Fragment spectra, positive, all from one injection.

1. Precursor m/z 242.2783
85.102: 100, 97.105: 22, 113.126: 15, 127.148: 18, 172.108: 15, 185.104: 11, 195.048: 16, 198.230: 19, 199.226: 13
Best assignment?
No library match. No formula scored well. Eluted at 9.4 min.

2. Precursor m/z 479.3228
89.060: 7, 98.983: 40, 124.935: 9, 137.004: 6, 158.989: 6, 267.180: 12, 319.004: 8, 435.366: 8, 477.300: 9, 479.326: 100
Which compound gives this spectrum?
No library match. No formula scored well. By mass alone: 89.060 C4H9O2+. Possible markers: 89.060 (polyethylene glycol unit). Eluted at 9.7 min.

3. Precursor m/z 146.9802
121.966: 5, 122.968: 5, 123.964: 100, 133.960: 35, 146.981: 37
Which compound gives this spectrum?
Likely inorganic or metal-containing ion. Eluted at 9.9 min.

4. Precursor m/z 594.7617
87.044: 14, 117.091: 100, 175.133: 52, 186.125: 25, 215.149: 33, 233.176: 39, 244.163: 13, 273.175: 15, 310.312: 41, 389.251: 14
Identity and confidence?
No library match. No formula scored well. By mass alone: 87.044 C4H7O2+. Eluted at 9.2 min.

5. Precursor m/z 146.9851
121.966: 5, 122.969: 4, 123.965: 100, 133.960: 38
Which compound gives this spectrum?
Likely inorganic or metal-containing ion. Eluted at 10.1 min.

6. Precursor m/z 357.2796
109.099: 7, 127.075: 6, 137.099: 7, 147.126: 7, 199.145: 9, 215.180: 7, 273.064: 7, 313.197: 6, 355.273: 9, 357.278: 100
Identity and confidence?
Ion formula C24H37O2+; adduct and structure open. A better scan would help confirm this. Eluted at 9.9 min.

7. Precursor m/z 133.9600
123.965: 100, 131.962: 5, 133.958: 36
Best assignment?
Likely inorganic or metal-containing ion. A better scan would help confirm this. Eluted at 9.5 min.

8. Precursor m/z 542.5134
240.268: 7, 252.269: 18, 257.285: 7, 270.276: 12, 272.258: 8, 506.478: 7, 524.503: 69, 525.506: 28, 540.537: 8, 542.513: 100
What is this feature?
Ion C33H68NO4+, likely [M+H]+ of C33H67NO4; structure open. Eluted at 9.4 min.
Annotated peaks: m/z 240.268 C16H34N+; m/z 252.269 C17H34N+; m/z 257.285 C17H37O+; m/z 272.258 C16H34NO2+; m/z 524.503 C33H66NO3+; m/z 542.513 C33H68NO4+ precursor

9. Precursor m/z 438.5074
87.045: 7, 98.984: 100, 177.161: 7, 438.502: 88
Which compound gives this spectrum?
Likely inorganic or metal-containing ion. Eluted at 9.8 min.

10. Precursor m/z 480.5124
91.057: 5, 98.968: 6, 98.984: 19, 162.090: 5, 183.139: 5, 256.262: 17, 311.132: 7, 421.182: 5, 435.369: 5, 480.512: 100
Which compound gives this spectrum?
Tentative composition C32H66NO+. A better scan would help confirm this. Eluted at 9.5 min.

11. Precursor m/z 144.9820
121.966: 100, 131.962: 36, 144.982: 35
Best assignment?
Likely inorganic or metal-containing ion. Eluted at 9.5 min.

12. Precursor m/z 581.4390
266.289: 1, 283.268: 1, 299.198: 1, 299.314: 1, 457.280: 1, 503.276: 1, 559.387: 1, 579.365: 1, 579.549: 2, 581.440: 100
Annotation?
Tentative composition C32H62NaO7+. Another ion of the same compound would help confirm this. Eluted at 9.2 min.

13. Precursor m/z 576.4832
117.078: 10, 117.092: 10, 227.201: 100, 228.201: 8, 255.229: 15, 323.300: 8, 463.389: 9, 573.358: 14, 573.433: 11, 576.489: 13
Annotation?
Ion C32H66NO7+, likely [M+NH4]+ of C32H62O7; structure open. A better scan would help confirm this. Eluted at 9.2 min.
Possible structures for C32H62O7 [M+NH4]+ (probability): CCCCCCCCCCCC(=O)OCCOCCOCCOCCOC(=O)CCCCCCCCCCC, p=0.24; other, p=0.76
Annotated peaks: m/z 117.092 C6H13O2+; m/z 227.201 C14H27O2+; m/z 576.489 C32H66NO7+ precursor

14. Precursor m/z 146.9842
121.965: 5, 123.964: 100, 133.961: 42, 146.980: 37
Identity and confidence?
Likely inorganic or metal-containing ion. Eluted at 9.6 min.

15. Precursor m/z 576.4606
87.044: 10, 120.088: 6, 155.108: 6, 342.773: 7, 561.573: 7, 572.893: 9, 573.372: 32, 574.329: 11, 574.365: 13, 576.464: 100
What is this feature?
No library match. No formula scored well. By mass alone: 87.044 C4H7O2+. Eluted at 9.6 min.

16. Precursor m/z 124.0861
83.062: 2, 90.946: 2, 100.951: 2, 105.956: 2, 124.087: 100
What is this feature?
Ion formula C6H10N3+; adduct and structure open. A better scan would help confirm this. Eluted at 9.1 min.

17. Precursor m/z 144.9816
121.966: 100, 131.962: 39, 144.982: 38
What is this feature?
Likely inorganic or metal-containing ion. Eluted at 10.1 min.

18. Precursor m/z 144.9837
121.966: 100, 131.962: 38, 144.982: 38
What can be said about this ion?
Tentative composition C5H2N2NaS+. A better scan would help confirm this. Some main peaks are unassigned, so the spectrum may be mixed. Eluted at 10.0 min.

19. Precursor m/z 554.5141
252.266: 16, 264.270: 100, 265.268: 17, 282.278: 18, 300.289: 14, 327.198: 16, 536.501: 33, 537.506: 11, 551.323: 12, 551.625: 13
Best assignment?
Ion formula C34H68NO4+; adduct and structure open. Eluted at 9.5 min.

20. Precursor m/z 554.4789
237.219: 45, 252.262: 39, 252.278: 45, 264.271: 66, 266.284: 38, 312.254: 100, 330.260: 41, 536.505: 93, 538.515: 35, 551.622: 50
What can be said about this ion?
Tentative composition C33H64NO5+. Eluted at 9.6 min.

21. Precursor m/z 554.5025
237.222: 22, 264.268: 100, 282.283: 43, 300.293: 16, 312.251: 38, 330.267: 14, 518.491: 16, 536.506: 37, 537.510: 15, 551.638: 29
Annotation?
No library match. No formula scored well. Eluted at 9.5 min.

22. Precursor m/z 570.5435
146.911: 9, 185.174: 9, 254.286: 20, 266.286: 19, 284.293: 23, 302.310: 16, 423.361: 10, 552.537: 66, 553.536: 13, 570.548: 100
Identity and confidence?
Probably Cer 35:0;O3, C35H71NO4, as [M+H]+. Eluted at 9.7 min.

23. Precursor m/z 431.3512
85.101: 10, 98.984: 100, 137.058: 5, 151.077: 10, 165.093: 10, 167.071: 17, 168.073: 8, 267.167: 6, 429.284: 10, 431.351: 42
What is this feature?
Tentative composition C28H47O3+. A better scan would help confirm this. Some main peaks are unassigned, so the spectrum may be mixed. Eluted at 9.2 min.

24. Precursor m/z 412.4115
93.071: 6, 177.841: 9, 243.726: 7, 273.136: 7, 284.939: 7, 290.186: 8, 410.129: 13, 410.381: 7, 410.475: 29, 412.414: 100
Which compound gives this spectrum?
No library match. No formula scored well. Eluted at 9.2 min.

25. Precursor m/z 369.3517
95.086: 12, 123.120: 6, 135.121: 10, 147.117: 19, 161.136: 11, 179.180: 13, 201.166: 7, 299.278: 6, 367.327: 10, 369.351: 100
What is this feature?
Tentatively Cholesterol, CC(C)CCCC(C)C1CCC2C3CC=C4CC(O)CCC4(C)C3CCC12C or a related isomer (C27H46O, [M+H-H2O]+). Eluted at 9.6 min.

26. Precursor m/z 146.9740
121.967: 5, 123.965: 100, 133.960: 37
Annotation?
Likely inorganic or metal-containing ion. Eluted at 10.0 min.

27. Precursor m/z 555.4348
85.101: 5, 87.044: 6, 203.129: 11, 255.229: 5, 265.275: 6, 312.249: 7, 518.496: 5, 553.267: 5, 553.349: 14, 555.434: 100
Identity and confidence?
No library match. No formula scored well. By mass alone: 87.044 C4H7O2+, 85.101 C6H13+. Eluted at 9.6 min.

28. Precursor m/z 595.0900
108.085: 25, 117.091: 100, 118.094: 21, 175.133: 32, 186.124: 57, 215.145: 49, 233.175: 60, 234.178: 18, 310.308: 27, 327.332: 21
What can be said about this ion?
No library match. No formula scored well. By mass alone: 117.091 C6H13O2+. Eluted at 9.2 min.

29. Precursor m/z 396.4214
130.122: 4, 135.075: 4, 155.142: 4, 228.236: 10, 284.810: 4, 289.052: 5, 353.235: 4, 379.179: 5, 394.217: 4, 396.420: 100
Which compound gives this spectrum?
Tentative composition C26H54NO+. A better scan would help confirm this. Eluted at 9.4 min.

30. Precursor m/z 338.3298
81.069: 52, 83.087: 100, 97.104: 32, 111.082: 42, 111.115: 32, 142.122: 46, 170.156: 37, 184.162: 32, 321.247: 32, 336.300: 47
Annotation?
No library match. No formula scored well. By mass alone: 81.069 C6H9+. Eluted at 9.3 min.

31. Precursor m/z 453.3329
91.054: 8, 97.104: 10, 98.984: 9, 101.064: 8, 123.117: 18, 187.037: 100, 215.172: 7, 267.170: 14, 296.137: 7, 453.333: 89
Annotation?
Tentative composition C30H45O3+. A better scan would help confirm this. Eluted at 9.2 min.

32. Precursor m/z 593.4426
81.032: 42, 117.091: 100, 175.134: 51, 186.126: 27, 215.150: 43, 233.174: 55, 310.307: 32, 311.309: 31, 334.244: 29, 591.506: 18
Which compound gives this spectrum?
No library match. No formula scored well. By mass alone: 117.091 C6H13O2+. Eluted at 9.2 min.

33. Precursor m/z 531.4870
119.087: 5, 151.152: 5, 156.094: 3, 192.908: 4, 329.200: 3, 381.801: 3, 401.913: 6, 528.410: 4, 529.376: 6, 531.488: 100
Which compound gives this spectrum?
Ion formula C32H64N2NaO2+; adduct and structure open. Another ion of the same compound would help confirm this. Eluted at 9.7 min.

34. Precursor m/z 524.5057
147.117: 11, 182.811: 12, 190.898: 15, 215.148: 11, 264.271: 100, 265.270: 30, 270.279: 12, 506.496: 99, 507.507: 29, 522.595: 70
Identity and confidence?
Tentative composition C33H66NO3+. Eluted at 9.5 min.

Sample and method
Organism or sample type: Homo sapiens
MS platform: maXis impact HD
Run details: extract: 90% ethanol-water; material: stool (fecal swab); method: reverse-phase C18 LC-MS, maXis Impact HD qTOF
Project: American Gut Phase 1 - Metabolomics
